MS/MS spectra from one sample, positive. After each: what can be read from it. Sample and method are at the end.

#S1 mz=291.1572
81.0704 11 C6H9+
93.0703 12 C7H9+
95.0859 15 C7H11+
99.0443 8 C5H7O2+
107.0859 13 C8H11+
109.1014 9 C8H13+
119.0857 8 C9H11+
133.1012 11
135.0804 11 C9H11O+
135.1168 20
147.1171 8
149.1324 10 C11H17+
159.1168 9
177.1273 14 C12H17O+
195.1378 10 C12H19O2+ (loss of C5H4O2)
219.1377 7 C14H19O2+ (loss of C3H4O2)
227.1430 16 C16H19O+ (loss of CH2O2 + H2O)
251.0396 12
269.0505 27
273.1509 22 C17H21O3+ (loss of H2O)
274.1576 8 C17H22O3+•
291.1615 100 C17H23O4+ (precursor)
-> Best ion formula, uncertain: C17H23O4+. This scan alone may not settle the call. Estimated probability 0.76. Elutes at 2.7 min.

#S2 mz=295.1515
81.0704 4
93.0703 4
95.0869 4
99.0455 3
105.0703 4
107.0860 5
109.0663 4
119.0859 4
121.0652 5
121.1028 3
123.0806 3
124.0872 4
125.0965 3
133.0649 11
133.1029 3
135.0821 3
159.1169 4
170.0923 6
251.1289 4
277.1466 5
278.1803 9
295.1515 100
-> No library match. Formula: undetermined. Low-mass fragments fit 119.0859 C9H11+, 107.0860 C8H11+, 105.0703 C8H9+, 93.0703 C7H9+, 81.0704 C6H9+. Elutes at 2.5 min.

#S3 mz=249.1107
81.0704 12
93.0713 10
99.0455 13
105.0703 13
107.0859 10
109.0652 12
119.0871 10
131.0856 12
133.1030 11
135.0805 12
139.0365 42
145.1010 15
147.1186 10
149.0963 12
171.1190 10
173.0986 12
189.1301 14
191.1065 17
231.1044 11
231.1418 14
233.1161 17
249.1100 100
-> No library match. Formula: undetermined. Low-mass fragments fit 131.0856 C10H11+, 107.0859 C8H11+, 105.0703 C8H9+, 81.0704 C6H9+. Elutes at 2.5 min.

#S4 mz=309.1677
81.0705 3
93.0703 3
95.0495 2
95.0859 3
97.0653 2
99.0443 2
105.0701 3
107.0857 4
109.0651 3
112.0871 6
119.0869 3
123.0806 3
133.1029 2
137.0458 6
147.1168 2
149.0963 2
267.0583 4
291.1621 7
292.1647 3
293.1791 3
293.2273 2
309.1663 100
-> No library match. Formula: undetermined. Low-mass fragments fit 107.0857 C8H11+, 105.0701 C8H9+, 95.0859 C7H11+, 93.0703 C7H9+, 81.0705 C6H9+. Elutes at 2.6 min.

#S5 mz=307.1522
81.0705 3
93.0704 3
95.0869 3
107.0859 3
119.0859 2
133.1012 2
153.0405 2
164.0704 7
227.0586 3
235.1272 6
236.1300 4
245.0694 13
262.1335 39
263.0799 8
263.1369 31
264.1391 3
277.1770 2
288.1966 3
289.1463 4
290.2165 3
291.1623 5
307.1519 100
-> Best ion formula, uncertain: C15H24NaO5+. Another ion of the same compound would help confirm this. Elutes at 2.7 min.

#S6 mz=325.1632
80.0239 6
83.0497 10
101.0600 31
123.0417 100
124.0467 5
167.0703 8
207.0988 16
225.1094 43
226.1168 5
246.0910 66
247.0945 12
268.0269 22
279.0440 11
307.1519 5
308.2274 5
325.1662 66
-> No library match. Formula: undetermined. Low-mass fragments fit 83.0497 C5H7O+, 80.0239 C3H2N3+. Elutes at 2.6 min.

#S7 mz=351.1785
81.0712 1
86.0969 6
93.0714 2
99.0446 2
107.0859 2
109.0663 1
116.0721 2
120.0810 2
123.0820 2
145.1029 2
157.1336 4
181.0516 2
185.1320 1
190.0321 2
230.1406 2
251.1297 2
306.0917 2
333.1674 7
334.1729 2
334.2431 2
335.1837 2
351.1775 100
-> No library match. Formula: undetermined. Precursor loses H2O to 333.1674. Low-mass fragments fit 120.0810 C8H10N+, 107.0859 C8H11+, 99.0446 C5H7O2+, 86.0969 C5H12N+. Commonly read as 120.0810 (phenylalanine immonium), 86.0969 (leucine or isoleucine immonium), though other structures fit. Elutes at 2.4 min.

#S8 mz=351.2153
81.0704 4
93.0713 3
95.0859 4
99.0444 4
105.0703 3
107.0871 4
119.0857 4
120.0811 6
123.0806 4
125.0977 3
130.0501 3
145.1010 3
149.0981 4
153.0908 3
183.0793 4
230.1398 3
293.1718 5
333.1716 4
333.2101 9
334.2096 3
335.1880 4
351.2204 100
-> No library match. Formula: undetermined. Low-mass fragments fit 130.0501 C5H8NO3+, 120.0811 C8H10N+, 119.0857 C9H11+, 105.0703 C8H9+, 95.0859 C7H11+, 81.0704 C6H9+. Commonly read as 120.0811 (phenylalanine immonium), though other structures fit. Elutes at 2.8 min.

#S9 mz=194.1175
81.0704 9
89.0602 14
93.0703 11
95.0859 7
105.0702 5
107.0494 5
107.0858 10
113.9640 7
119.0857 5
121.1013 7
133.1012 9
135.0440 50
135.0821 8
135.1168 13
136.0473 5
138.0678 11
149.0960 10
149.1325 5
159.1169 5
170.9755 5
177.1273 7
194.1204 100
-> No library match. Candidate ion formulas, none certain: C11H16NO2+, score 0.68. If right, neutral C11H15NO2, [M+H]+. Under C11H16NO2+: peaks explained: 149.0960 C10H13O+, 135.0440 C8H7O2+, 119.0857 C9H11+, 107.0858 C8H11+, 107.0494 C7H7O+, 105.0702 C8H9+, 95.0859 C7H11+, 93.0703 C7H9+, 81.0704 C6H9+. Precursor loses CH3NO to 149.0960, C3H9N to 135.0440. Elutes at 2.7 min.

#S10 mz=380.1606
187.1440 5
215.0813 100 C12H11N2O2+
216.0847 15
-> Likely formula C21H21N3O4 ([M+H]+, ion C21H22N3O4+). Estimated probability 0.72. Elutes at 2.5 min.

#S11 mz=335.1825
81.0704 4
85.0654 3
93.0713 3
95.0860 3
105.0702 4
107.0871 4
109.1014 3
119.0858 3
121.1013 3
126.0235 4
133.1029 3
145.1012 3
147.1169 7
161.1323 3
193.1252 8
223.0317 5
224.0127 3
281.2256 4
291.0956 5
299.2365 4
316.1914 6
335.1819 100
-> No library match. Formula: undetermined. Low-mass fragments fit 161.1323 C12H17+, 119.0858 C9H11+, 109.1014 C8H13+, 105.0702 C8H9+, 95.0860 C7H11+, 85.0654 C5H9O+, 81.0704 C6H9+. Elutes at 2.7 min.

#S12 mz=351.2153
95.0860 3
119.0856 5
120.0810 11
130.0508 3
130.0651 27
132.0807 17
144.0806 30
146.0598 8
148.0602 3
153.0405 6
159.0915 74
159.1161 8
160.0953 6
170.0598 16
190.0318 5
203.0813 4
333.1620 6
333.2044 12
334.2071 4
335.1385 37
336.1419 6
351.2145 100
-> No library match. Formula: undetermined. Precursor loses H2O to 333.2044. Low-mass fragments fit 159.0915 C10H11N2+, 144.0806 C10H10N+, 132.0807 C9H10N+, 130.0651 C9H8N+, 120.0810 C8H10N+, 119.0856 C9H11+. Commonly read as 159.0915 (tryptophan immonium), 130.0651 (indole methylene), though other structures fit. Elutes at 2.6 min.

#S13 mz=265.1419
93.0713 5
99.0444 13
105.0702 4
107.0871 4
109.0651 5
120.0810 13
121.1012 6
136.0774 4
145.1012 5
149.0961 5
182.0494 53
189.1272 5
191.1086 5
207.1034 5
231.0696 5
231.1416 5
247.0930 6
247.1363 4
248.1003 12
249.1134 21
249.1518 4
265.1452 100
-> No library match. Formula: undetermined. Low-mass fragments fit 120.0810 C8H10N+, 105.0702 C8H9+. Commonly read as 120.0810 (phenylalanine immonium), though other structures fit. Elutes at 2.4 min.

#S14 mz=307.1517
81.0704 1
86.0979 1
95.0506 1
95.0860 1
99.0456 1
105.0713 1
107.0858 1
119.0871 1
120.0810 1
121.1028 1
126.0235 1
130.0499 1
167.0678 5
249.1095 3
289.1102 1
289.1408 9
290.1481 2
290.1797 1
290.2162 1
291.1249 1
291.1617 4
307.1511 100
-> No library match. Formula: undetermined. Precursor loses H2O to 289.1408. Low-mass fragments fit 130.0499 C5H8NO3+, 120.0810 C8H10N+, 107.0858 C8H11+, 95.0860 C7H11+, 81.0704 C6H9+. Elutes at 2.4 min.

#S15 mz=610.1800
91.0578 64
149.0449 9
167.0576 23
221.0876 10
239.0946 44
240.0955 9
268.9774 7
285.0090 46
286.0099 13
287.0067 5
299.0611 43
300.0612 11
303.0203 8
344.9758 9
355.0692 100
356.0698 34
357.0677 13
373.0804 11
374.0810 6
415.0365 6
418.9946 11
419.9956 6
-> Reads as siloxane background ion. Estimated probability 0.95. Elutes at 2.6 min.

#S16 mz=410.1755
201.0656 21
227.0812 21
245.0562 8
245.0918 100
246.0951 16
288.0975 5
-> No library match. Candidate ion formulas, none certain: C19H28N3O5S+, score 0.12. Elutes at 2.6 min.

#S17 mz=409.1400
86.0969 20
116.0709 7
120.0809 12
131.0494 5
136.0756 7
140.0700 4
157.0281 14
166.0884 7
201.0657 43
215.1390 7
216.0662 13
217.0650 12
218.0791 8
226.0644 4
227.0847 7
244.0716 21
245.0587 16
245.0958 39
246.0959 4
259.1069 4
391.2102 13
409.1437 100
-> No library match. Formula: undetermined. Low-mass fragments fit 120.0809 C8H10N+, 116.0709 C5H10NO2+, 86.0969 C5H12N+. Commonly read as 120.0809 (phenylalanine immonium), 86.0969 (leucine or isoleucine immonium), though other structures fit. Elutes at 2.5 min.

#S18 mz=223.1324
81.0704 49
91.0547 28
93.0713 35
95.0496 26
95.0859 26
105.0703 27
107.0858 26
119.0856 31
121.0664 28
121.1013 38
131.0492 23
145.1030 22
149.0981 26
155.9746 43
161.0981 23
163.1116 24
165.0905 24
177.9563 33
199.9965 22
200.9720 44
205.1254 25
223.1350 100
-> Best ion formula, uncertain: C13H19O3+. The call may need more than this one scan. Elutes at 2.5 min.

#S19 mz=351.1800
86.0969 9 C5H12N+
93.0703 3 C7H9+
95.0861 3 C7H11+
109.0664 3
119.0870 2
120.0809 55 C8H10N+
121.0857 4
123.0806 3 C8H11O+
146.0618 3
157.1335 6 C8H17N2O+
175.0867 3 C10H11N2O+
188.0704 30 C11H10NO2+
205.0972 19 C11H13N2O2+
213.1672 4
231.1747 3
259.1686 2
277.1796 14
333.1723 7 C20H21N4O+ (loss of H2O)
333.2104 4
334.2387 6
335.1847 4
351.1832 100 C20H23N4O2+ (precursor)
-> Likely formula C20H22N4O2 ([M+H]+, ion C20H23N4O2+). Estimated probability 0.83. Elutes at 2.5 min.
Candidates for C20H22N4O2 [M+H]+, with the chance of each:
  NC(=O)C(Cc1c[nH]c2ccccc12)NC(=O)C(N)Cc1ccccc1 32%
  something else 68%

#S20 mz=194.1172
81.0704 7 C6H9+
89.0602 11
93.0703 11 C7H9+
95.0859 6 C7H11+ (loss of C4H5NO2)
105.0703 5 C8H9+ (loss of C3H7NO2)
107.0494 6 C7H7O+ (loss of C4H9NO)
107.0858 10 C8H11+ (loss of C3H5NO2)
113.9639 5
119.0857 5 C9H11+ (loss of C2H5NO2)
121.1013 6
133.1011 11
135.0441 51 C8H7O2+ (loss of C3H9N)
135.0804 24 C9H11O+ (loss of C2H5NO)
135.1167 13
136.0838 5
138.0660 10
145.0283 35
149.0961 6 C10H13O+ (loss of CH3NO)
177.0542 60
177.1266 7
178.0474 8
194.1166 100 C11H16NO2+ (precursor)
-> Best ion formula, uncertain: C11H16NO2+. Estimated probability 0.79. Elutes at 2.4 min.

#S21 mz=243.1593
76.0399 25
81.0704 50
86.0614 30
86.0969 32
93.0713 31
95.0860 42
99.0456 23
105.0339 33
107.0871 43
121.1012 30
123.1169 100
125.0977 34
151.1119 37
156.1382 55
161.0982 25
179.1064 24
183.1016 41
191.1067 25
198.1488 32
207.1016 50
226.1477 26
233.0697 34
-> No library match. Formula: undetermined. Low-mass fragments fit 123.1169 C9H15+, 95.0860 C7H11+, 86.0969 C5H12N+, 81.0704 C6H9+. Commonly read as 86.0969 (leucine or isoleucine immonium), though other structures fit. Elutes at 2.5 min.

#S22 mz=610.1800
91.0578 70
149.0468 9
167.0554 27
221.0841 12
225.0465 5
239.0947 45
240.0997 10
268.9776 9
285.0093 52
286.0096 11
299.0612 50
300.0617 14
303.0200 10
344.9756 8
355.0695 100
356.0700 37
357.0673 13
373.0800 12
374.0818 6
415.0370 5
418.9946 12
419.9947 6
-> Reads as siloxane background ion. Estimated probability 0.95. Elutes at 2.7 min.

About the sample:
Study organism: Homo sapiens
MS platform: Q Exactive
Preparation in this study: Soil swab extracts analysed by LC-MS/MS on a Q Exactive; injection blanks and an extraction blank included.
Setting: pine forest
Treatment: corpse decomposition
Health: post rupture
Time: 10 days since placement
Material: soil beneath corpse left hip
Project: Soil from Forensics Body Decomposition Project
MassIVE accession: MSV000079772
